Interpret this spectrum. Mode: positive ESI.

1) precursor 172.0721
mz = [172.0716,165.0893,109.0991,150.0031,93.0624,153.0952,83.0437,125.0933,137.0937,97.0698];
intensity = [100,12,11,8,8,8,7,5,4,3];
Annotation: Composition C9H11NNaO+; not identified further. This ion alone may not settle the call. Eluted at 169 s.

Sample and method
Organism or sample type: Homo sapiens
Instrument: maXis
Study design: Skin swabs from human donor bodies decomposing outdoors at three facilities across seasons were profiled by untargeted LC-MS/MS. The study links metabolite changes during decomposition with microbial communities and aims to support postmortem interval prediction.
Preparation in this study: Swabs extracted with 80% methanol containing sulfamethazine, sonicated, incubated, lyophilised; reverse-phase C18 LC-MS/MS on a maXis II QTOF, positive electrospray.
Material: skin swab
Treatment: decomposition of donor body outdoors
Clinical group: deceased
Method: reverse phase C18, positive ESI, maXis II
Extract: 80% methanol
Dataset: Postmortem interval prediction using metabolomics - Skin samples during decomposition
